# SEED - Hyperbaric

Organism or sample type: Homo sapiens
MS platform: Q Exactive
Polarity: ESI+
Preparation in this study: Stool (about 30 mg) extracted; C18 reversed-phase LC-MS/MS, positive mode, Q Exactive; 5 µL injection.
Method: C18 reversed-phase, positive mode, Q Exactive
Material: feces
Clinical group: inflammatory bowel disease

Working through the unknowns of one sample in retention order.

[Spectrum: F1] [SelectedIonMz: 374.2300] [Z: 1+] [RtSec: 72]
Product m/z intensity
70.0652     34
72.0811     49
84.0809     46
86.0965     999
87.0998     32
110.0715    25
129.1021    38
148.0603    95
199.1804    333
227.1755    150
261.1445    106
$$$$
[M+H]+ of C17H31N3O6; a weak lead is Ile-Ile-Glu, CCC(C)C(N)C(=O)NC(C(=O)NC(CCC(=O)O)C(=O)O)C(C)CC or something close to it.
Ranked candidates for C17H31N3O6 [M+H]+: Ile-Ile-Glu, CCC(C)C(N)C(=O)NC(C(=O)NC(CCC(=O)O)C(=O)O)C(C)CC (0.17); Leu-Leu-Glu, CC(C)CC(N)C(=O)NC(CC(C)C)C(=O)NC(CCC(=O)O)C(=O)O (0.10); Ile-Leu-Glu, CCC(C)C(N)C(=O)NC(CC(C)C)C(=O)NC(CCC(=O)O)C(=O)O (0.07); Leu-Ile-Glu, CCC(C)C(NC(=O)C(N)CC(C)C)C(=O)NC(CCC(=O)O)C(=O)O (0.05); something else (0.61)
Peak assignments: 72.0811 = C4H10N+; 84.0809 = C5H10N+; 86.0965 = C5H12N+; 148.0603 = C5H10NO4+; 199.1804 = C11H23N2O+; 227.1755 = C12H23N2O2+; 261.1445 = C11H21N2O5+

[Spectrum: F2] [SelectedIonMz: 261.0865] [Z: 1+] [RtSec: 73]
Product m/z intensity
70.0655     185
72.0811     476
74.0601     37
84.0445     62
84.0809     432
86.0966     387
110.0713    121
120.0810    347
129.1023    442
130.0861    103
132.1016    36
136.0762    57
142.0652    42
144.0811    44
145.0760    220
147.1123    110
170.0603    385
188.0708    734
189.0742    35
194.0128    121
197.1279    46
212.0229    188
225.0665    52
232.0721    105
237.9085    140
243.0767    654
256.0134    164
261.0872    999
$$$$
C13H13N2O4+; most likely C13H12N2O4 as [M+H]+. No structure assigned.

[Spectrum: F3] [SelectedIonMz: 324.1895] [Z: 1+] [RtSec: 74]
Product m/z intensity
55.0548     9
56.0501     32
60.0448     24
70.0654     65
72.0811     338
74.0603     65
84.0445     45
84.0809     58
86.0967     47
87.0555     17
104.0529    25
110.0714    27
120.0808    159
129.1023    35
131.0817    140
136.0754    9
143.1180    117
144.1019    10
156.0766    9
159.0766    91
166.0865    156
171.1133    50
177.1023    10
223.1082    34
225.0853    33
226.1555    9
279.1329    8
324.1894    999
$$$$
C14H27N3NaO4+; most likely C14H27N3O4 as [M+Na]+. No structure assigned. Another ion of the same compound would help confirm this.
Peak assignments: 56.0501 = C3H6N+; 60.0448 = C2H6NO+; 70.0654 = C4H8N+; 72.0811 = C4H10N+; 74.0603 = C3H8NO+; 84.0445 = C4H6NO+; 84.0809 = C5H10N+; 86.0967 = C5H12N+; 87.0555 = C3H7N2O+; 110.0714 = C5H8N3+; 120.0808 = C8H10N+; 129.1023 = C6H13N2O+; 131.0817 = C5H11N2O2+; 143.1180 = C7H15N2O+; 159.0766 = C6H11N2O3+; 166.0865 = C9H12NO2+; 171.1133 = C8H15N2O2+; 223.1082 = C11H15N2O3+; 225.0853 = C8H14N2NaO4+; 324.1894 = precursor

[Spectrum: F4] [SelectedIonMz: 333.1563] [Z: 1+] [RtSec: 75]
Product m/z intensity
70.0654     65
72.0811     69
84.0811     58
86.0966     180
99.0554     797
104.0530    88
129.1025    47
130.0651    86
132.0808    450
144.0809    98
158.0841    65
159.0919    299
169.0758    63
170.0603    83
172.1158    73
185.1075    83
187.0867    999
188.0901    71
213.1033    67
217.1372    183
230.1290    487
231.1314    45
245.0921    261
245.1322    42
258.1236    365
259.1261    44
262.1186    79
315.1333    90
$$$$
[M+H]+ of C16H20N4O4; probably CC(N)C(=O)NC(Cc1c[nH]c2ccccc12)C(=O)NCC(=O)O or a near isomer. Likely class: Polypeptides.
Ranked candidates for C16H20N4O4 [M+H]+: CC(N)C(=O)NC(Cc1c[nH]c2ccccc12)C(=O)NCC(=O)O (0.74); something else (0.26)
Peak assignments: 70.0654 = C4H8N+; 72.0811 = C4H10N+; 84.0811 = C5H10N+; 86.0966 = C5H12N+; 99.0554 = C4H7N2O+; 129.1025 = C6H13N2O+; 130.0651 = C9H8N+; 132.0808 = C9H10N+; 144.0809 = C10H10N+; 159.0919 = C10H11N2+; 169.0758 = C11H9N2+; 170.0603 = C11H8NO+; 185.1075 = C12H13N2+; 187.0867 = C11H11N2O+; 213.1033 = C13H13N2O+; 230.1290 = C13H16N3O+; 245.0921 = C13H13N2O3+; 258.1236 = C14H16N3O2+; 262.1186 = C13H16N3O3+

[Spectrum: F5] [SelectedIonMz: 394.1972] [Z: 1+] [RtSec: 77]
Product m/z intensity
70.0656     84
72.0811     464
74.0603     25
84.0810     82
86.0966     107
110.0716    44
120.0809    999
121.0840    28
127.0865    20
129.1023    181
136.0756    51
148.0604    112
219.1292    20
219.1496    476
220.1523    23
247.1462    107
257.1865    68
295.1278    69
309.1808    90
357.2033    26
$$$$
[M+H]+ of C19H27N3O6; a weak lead is Val-Phe-Glu, CC(C)C(N)C(=O)NC(Cc1ccccc1)C(=O)NC(CCC(=O)O)C(=O)O or something close to it.
Ranked candidates for C19H27N3O6 [M+H]+: Val-Phe-Glu, CC(C)C(N)C(=O)NC(Cc1ccccc1)C(=O)NC(CCC(=O)O)C(=O)O (0.53); something else (0.47)
Peak assignments: 70.0656 = C4H8N+; 72.0811 = C4H10N+; 84.0810 = C5H10N+; 86.0966 = C5H12N+; 110.0716 = C5H8N3+; 120.0809 = C8H10N+; 129.1023 = C6H13N2O+; 136.0756 = C8H10NO+; 148.0604 = C5H10NO4+; 219.1496 = C13H19N2O+; 257.1865 = C13H25N2O3+; 295.1278 = C14H19N2O5+; 309.1808 = C16H25N2O4+

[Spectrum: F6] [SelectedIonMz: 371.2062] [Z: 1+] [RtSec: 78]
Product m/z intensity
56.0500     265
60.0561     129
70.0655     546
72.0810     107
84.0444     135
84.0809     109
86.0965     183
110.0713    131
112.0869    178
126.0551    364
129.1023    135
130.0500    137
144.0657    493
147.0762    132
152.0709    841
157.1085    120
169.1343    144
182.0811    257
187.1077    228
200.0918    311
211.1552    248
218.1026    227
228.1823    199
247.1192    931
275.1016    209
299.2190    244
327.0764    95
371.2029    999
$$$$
Low-mass fragments fit 169.1343 C9H17N2O+, 157.1085 C6H13N4O+, 152.0709 C8H10NO2+, 147.0762 C5H11N2O3+, 144.0657 C6H10NO3+, 130.0500 C5H8NO3+, 129.1023 C6H13N2O+, 126.0551 C6H8NO2+, 112.0869 C5H10N3+, 110.0713 C5H8N3+, 86.0965 C5H12N+, 84.0809 C5H10N+, 84.0444 C4H6NO+, 72.0810 C4H10N+, 70.0655 C4H8N+, 56.0500 C3H6N+. Formula: undetermined. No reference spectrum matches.

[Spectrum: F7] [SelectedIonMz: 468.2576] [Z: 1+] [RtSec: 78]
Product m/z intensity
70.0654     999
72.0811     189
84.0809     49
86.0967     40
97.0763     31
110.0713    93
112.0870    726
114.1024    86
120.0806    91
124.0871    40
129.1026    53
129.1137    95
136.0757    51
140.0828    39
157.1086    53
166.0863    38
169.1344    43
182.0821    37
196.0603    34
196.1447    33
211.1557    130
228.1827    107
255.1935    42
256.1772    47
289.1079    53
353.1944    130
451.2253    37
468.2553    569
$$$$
Low-mass fragments fit 136.0757 C8H10NO+, 129.1026 C6H13N2O+, 120.0806 C8H10N+, 114.1024 C5H12N3+, 112.0870 C5H10N3+, 110.0713 C5H8N3+, 72.0811 C4H10N+, 70.0654 C4H8N+. Formula: undetermined. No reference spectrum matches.

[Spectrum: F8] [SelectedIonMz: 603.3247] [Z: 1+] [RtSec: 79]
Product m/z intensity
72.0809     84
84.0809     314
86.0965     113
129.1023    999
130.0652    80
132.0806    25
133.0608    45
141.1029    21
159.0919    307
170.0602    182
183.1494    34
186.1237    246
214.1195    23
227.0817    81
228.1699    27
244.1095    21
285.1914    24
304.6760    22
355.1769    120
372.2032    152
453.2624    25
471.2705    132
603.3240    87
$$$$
Tentative composition C28H43N8O7+.
Ranked candidates for C28H42N8O7 [M+H]+: CC(C)C(NC(=O)C(CCCCN)NC(=O)CNC(=O)C(N)Cc1c[nH]c2ccccc12)C(=O)NC(CC(N)=O)C(=O)O (0.13); CC(C)C(NC(=O)C(N)CCCCNC(=O)CNC(=O)CN)C(=O)NCC(=O)NC(Cc1c[nH]c2ccccc12)C(=O)O (in silico) (0.03); something else (0.84)
Peak assignments: 72.0809 = C4H10N+; 84.0809 = C5H10N+; 86.0965 = C5H12N+; 129.1023 = C6H13N2O+; 130.0652 = C9H8N+; 133.0608 = C4H9N2O3+; 159.0919 = C10H11N2+; 170.0602 = C11H8NO+; 186.1237 = C8H16N3O2+; 227.0817 = C13H11N2O2+; 471.2705 = C24H35N6O4+; 603.3240 = precursor

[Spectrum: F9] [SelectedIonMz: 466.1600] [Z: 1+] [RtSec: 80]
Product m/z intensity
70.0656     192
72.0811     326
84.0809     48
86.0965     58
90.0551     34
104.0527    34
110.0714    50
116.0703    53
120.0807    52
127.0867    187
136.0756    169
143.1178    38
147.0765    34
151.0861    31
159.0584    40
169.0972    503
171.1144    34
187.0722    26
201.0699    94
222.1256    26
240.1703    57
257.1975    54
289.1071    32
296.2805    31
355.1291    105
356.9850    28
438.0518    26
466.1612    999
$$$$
Low-mass fragments fit 147.0765 C5H11N2O3+, 127.0867 C6H11N2O+, 120.0807 C8H10N+, 116.0703 C5H10NO2+, 90.0551 C3H8NO2+, 86.0965 C5H12N+, 84.0809 C5H10N+, 72.0811 C4H10N+, 70.0656 C4H8N+. Formula: undetermined. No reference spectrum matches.

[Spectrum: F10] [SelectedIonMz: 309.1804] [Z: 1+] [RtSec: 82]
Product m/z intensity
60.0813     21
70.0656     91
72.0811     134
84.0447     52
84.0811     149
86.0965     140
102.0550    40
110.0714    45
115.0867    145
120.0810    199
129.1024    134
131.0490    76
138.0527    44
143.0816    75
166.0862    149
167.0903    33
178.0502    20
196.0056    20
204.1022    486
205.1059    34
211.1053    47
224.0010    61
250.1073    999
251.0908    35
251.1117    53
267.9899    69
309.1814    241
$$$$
C16H25N2O4+; most likely C16H25N2O4 as [M]+. No structure assigned.
Ranked candidates for C16H25N2O4 [M]+: C[N+](C)(C)CC(O)CC(=O)NC(Cc1ccccc1)C(=O)O (in silico) (0.21); something else (0.79)
Peak assignments: 70.0656 = C4H8N+; 72.0811 = C4H10N+; 84.0447 = C4H6NO+; 84.0811 = C5H10N+; 86.0965 = C5H12N+; 102.0550 = C4H8NO2+; 115.0867 = C5H11N2O+; 120.0810 = C8H10N+; 129.1024 = C6H13N2O+; 131.0490 = C9H7O+; 143.0816 = C6H11N2O2+; 166.0862 = C9H12NO2+; 204.1022 = C12H14NO2+; 250.1073 = C13H16NO4+; 309.1814 = precursor

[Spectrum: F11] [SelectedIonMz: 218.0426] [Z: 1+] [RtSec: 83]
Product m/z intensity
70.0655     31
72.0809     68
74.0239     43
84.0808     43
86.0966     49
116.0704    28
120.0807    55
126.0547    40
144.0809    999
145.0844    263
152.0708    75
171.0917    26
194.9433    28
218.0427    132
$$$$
The ion is C9H9NNaO4+. Another ion of the same compound would help confirm this. Some main peaks are unassigned, so the spectrum may be mixed.

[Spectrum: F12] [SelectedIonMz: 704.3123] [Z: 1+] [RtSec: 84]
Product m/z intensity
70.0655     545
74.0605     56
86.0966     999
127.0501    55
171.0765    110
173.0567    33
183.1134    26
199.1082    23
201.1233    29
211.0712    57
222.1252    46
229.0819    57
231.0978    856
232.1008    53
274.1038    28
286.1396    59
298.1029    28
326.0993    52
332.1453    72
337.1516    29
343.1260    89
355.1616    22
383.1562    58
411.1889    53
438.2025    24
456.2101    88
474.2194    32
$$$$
Low-mass fragments fit 171.0765 C7H11N2O3+, 127.0501 C5H7N2O2+, 86.0966 C5H12N+, 74.0605 C3H8NO+, 70.0655 C4H8N+. Formula: undetermined. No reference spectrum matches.

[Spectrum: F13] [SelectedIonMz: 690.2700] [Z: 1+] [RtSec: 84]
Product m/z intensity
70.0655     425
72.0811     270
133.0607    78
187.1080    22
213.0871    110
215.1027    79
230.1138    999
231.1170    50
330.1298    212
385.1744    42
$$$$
Low-mass fragments fit 72.0811 C4H10N+, 70.0655 C4H8N+. Formula: undetermined. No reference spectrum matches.

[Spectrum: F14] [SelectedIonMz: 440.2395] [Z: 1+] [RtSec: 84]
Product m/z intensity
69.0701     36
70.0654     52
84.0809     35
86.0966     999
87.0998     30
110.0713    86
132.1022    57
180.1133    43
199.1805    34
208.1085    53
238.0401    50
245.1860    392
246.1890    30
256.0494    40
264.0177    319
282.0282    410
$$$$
Low-mass fragments fit 132.1022 C6H14NO2+, 110.0713 C5H8N3+, 86.0966 C5H12N+, 70.0654 C4H8N+. Formula: undetermined. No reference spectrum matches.

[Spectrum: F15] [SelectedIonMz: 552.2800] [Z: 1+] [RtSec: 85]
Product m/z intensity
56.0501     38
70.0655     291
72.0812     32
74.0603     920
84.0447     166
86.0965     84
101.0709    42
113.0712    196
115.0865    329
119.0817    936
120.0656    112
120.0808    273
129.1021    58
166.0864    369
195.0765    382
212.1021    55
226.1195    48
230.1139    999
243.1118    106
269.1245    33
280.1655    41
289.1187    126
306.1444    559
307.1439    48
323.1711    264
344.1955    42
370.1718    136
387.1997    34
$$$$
Low-mass fragments fit 120.0808 C8H10N+, 120.0656 C4H10NO3+, 119.0817 C4H11N2O2+, 115.0865 C5H11N2O+, 113.0712 C5H9N2O+, 86.0965 C5H12N+, 84.0447 C4H6NO+, 74.0603 C3H8NO+, 70.0655 C4H8N+. Formula: undetermined. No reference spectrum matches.

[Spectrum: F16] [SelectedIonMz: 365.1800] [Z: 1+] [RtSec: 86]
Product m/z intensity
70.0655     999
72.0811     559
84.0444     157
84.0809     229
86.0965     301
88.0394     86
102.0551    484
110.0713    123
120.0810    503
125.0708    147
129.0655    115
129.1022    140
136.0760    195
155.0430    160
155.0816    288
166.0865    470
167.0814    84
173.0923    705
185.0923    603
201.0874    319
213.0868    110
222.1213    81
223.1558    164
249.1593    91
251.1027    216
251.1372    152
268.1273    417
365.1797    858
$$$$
C15H26N4NaO5+; most likely C15H26N4O5 as [M+Na]+. No structure assigned. Likely class: Carboxylic acids and derivatives. Another ion of the same compound would help confirm this.
Peak assignments: 70.0655 = C4H8N+; 72.0811 = C4H10N+; 84.0444 = C4H6NO+; 84.0809 = C5H10N+; 86.0965 = C5H12N+; 88.0394 = C3H6NO2+; 102.0551 = C4H8NO2+; 110.0713 = C5H8N3+; 120.0810 = C8H10N+; 125.0708 = C6H9N2O+; 129.0655 = C5H9N2O2+; 129.1022 = C6H13N2O+; 136.0760 = C8H10NO+; 155.0430 = C4H8N2NaO3+; 155.0816 = C7H11N2O2+; 166.0865 = C9H12NO2+; 167.0814 = C8H11N2O2+; 173.0923 = C7H13N2O3+; 185.0923 = C8H13N2O3+; 201.0874 = C8H13N2O4+; 213.0868 = C9H13N2O4+; 222.1213 = C9H17N3NaO2+; 223.1558 = C11H19N4O+; 249.1593 = C14H21N2O2+; 251.1027 = C12H15N2O4+; 251.1372 = C11H20N2NaO3+; 268.1273 = C10H19N3NaO4+; 365.1797 = precursor

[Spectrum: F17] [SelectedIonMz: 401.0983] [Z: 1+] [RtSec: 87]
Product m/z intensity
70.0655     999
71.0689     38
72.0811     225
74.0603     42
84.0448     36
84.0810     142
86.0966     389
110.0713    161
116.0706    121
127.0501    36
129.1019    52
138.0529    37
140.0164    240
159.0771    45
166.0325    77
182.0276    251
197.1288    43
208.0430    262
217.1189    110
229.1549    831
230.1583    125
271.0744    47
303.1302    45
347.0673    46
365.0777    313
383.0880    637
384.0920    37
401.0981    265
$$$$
Losses from the precursor: H2O to 383.0880, 2 H2O to 365.0777. Low-mass fragments fit 116.0706 C5H10NO2+, 110.0713 C5H8N3+, 86.0966 C5H12N+, 84.0810 C5H10N+, 72.0811 C4H10N+, 70.0655 C4H8N+. Formula: undetermined. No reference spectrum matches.

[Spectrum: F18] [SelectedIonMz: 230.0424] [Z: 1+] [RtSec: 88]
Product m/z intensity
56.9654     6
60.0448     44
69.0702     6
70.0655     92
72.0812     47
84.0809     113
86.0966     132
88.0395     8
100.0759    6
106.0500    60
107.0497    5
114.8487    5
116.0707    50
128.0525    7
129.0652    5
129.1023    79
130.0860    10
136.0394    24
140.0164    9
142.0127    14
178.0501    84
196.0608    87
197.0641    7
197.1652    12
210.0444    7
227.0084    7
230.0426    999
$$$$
The ion is C10H9NNaO4+. Another ion of the same compound would help confirm this.

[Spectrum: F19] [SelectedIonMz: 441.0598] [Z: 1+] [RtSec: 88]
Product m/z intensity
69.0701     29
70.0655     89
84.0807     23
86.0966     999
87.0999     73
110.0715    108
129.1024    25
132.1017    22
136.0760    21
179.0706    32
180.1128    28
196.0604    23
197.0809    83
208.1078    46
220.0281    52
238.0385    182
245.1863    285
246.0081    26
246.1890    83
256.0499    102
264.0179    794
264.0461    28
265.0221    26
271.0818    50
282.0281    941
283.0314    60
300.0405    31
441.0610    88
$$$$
Low-mass fragments fit 86.0966 C5H12N+, 70.0655 C4H8N+. Formula: undetermined. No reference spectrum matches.
